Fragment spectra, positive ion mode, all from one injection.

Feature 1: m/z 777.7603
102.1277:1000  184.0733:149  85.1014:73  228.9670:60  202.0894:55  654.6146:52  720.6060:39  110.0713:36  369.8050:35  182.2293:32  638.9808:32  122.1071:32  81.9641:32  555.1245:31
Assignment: Not annotated. RT 557 s. Energy setting: 23.

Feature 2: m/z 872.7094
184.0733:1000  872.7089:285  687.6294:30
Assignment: Likely the lipid PC 42:1 (C50H98NO8P, [M+H]+). RT 585 s. Energy setting: 23.
Assigned peaks: m/z 872.7089 precursor; m/z 184.0733 C5H15NO4P+

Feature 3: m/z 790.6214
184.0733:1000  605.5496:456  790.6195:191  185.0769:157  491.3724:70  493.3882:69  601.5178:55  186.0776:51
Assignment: Likely the lipid PC 36:1 (C44H86NO8P, [M+H]+). What was isolated is the M+2 isotope of that ion. The spectrum may be mixed. RT 524 s. Energy setting: 23.

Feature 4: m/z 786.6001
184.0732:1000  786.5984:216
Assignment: Ion formula C44H85NO8P+; adduct and structure open. Class: Glycerophospholipids. This scan alone may not settle the call. RT 510 s. Energy setting: 23.
Assigned peaks: m/z 786.5984 precursor; m/z 184.0732 C5H15NO4P+

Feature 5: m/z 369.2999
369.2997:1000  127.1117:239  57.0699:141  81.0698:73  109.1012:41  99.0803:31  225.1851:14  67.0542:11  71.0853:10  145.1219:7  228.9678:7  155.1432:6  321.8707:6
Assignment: Tentative composition C22H41O4+. RT 603 s. Energy setting: 23.
Assigned peaks: m/z 369.2997 precursor; m/z 225.1851 C14H25O2+; m/z 127.1117 C8H15O+; m/z 109.1012 C8H13+; m/z 99.0803 C6H11O+; m/z 81.0698 C6H9+; m/z 71.0853 C5H11+; m/z 67.0542 C5H7+; m/z 57.0699 C4H9+

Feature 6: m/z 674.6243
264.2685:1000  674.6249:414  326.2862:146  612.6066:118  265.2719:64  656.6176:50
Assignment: Candidate ion formulas, none certain: C47H80NO+ (48% of fragment height). Top candidate: [M+H]+ of C47H79NO. RT 534 s. Energy setting: 23.

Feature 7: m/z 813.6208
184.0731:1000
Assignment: Likely the lipid PC 38:3 (C46H86NO8P, [M+H]+). What was isolated is the M+1 isotope of that ion. The spectrum may be mixed. RT 507 s. Energy setting: 23.

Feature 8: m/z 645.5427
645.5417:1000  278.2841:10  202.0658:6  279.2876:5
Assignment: Ion formula C39H74NaO5+; adduct and structure open. Another ion of the same compound would help confirm this. RT 540 s. Energy setting: 23.

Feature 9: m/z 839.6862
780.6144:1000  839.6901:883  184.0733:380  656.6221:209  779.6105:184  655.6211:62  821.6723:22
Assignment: Tentative composition C47H95N2NaO6P+. What was isolated is the M+2 isotope of that ion. RT 529 s. Energy setting: 23.

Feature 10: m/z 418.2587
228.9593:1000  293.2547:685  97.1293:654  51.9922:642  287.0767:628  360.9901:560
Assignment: Tentative composition C24H36NO5+. This scan alone may not settle the call. Some main peaks are unassigned, so the spectrum may be mixed. RT 592 s. Energy setting: 23.

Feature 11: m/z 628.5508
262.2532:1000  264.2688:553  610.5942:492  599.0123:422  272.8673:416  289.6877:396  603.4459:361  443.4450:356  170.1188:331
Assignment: Tentative composition C37H74NO6+. RT 523 s. Energy setting: 23.

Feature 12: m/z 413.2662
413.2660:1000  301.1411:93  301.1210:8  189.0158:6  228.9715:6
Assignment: [M+Na]+ of C24H38O4; a weak lead is Diisooctyl phthalate, CC(C)CCCCCOC(=O)c1ccccc1C(=O)OCCCCCC(C)C or something close to it. Class: Benzene and substituted derivatives. RT 698 s. Energy setting: 23.
Ranked candidates for C24H38O4 [M+Na]+: Dioctyl Phthalate, CCCCCCCCOC(=O)c1ccccc1C(=O)OCCCCCCCC (30%); Diisooctyl phthalate, CC(C)CCCCCOC(=O)c1ccccc1C(=O)OCCCCCC(C)C (14%); CCCCCCC(C)OC(=O)c1ccccc1C(=O)OC(C)CCCCCC (3%); not listed (53%)
Assigned peaks: m/z 413.2660 precursor; m/z 301.1411 C16H22NaO4+; m/z 189.0158 C8H6NaO4+

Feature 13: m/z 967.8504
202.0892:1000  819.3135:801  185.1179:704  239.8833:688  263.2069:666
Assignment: Tentative composition C62H112NO6+. What was isolated is the M+1 isotope of that ion. RT 683 s. Energy setting: 23.

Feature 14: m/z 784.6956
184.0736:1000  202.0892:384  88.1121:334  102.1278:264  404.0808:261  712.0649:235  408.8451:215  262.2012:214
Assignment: No annotation. RT 704 s. Energy setting: 23.

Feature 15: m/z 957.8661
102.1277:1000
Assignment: Ion formula C61H114NO6+; adduct and structure open. Class: Glycerolipids. What was isolated is the M+1 isotope of that ion. RT 715 s. Energy setting: 23.

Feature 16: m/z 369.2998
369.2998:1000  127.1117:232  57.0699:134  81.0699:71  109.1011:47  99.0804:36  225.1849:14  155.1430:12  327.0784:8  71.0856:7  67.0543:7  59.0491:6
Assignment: Tentative composition C22H41O4+. RT 559 s. Energy setting: 23.
Assigned peaks: m/z 369.2998 precursor; m/z 225.1849 C14H25O2+; m/z 155.1430 C10H19O+; m/z 127.1117 C8H15O+; m/z 109.1011 C8H13+; m/z 99.0804 C6H11O+; m/z 81.0699 C6H9+; m/z 57.0699 C4H9+

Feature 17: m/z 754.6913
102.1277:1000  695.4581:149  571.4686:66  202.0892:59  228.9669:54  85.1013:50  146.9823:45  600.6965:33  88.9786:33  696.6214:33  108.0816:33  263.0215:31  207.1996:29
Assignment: Tentative composition C46H92NO6+. This scan alone may not settle the call. RT 539 s. Energy setting: 23.
Assigned peaks: m/z 85.1013 C6H13+

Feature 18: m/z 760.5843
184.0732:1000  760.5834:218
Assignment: Likely formula C42H82NO8P ([M+H]+, ion C42H83NO8P+). Class: Glycerophospholipids. This scan alone may not settle the call. RT 505 s. Energy setting: 23.
Assigned peaks: m/z 760.5834 precursor; m/z 184.0732 C5H15NO4P+

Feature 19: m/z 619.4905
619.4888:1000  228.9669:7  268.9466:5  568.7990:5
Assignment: Ion formula C36H68NaO6+; adduct and structure open. Another ion of the same compound would help confirm this. RT 523 s. Energy setting: 23.

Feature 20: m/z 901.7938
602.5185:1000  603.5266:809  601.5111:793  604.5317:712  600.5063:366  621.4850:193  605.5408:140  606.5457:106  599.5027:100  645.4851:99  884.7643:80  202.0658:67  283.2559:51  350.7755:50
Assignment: Tentative composition C56H105N2O6+. Another ion of the same compound would help confirm this. The spectrum may be mixed. RT 709 s. Energy setting: 23.

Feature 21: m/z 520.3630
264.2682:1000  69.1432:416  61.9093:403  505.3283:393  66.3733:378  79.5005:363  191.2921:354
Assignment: Tentative composition C30H50NO6+. Some main peaks are unassigned, so the spectrum may be mixed. RT 635 s. Energy setting: 23.

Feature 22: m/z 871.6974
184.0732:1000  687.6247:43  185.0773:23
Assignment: A weak lead: PC 42:2, C50H96NO8P, [M+H]+. What was isolated is the M+1 isotope of that ion. RT 573 s. Energy setting: 23.

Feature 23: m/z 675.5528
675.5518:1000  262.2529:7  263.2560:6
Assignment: Ion formula C40H76NaO6+; adduct and structure open. Another ion of the same compound would help confirm this. RT 539 s. Energy setting: 23.

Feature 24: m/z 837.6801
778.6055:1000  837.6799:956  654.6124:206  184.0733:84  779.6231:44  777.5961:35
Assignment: Ion formula C47H95N2NaO6P+; adduct and structure open. RT 514 s. Energy setting: 23.

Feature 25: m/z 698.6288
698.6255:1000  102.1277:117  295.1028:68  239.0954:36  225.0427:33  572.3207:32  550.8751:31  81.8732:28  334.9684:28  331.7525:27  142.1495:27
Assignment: Tentative composition C42H84NO6+. This scan alone may not settle the call. RT 541 s. Energy setting: 23.

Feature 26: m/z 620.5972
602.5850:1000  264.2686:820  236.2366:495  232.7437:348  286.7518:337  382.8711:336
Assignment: A weak lead: Cer 40:2;O2, C40H77NO3, [M+H]+. RT 507 s. Energy setting: 23.
Assigned peaks: m/z 602.5850 C40H76NO2+; m/z 264.2686 C18H34N+; m/z 236.2366 C16H30N+

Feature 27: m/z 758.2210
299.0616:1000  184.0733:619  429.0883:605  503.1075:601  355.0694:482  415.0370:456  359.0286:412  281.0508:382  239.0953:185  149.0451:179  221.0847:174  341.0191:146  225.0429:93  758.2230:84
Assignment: Not annotated. RT 622 s. Energy setting: 23.

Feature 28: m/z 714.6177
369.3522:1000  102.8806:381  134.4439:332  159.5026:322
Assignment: Tentative composition C49H80NO2+. Another ion of the same compound would help confirm this. Some main peaks are unassigned, so the spectrum may be mixed. RT 702 s. Energy setting: 23.

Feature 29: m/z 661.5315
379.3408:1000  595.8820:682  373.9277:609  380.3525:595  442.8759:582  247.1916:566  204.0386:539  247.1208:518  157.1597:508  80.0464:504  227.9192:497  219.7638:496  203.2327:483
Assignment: Tentative composition C43H74KO2+. Another ion of the same compound would help confirm this. Some main peaks are unassigned, so the spectrum may be mixed. RT 711 s. Energy setting: 23.

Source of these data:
Sample origin: Homo sapiens
Acquired on: Thermo Orbitrap Exploris 240
Run details: material: cultured fibroblast cells; time: 72 hours post infection; strain: HFF-hTERT fibroblasts; treatment: mock infection; infection status: Uninfected
Study: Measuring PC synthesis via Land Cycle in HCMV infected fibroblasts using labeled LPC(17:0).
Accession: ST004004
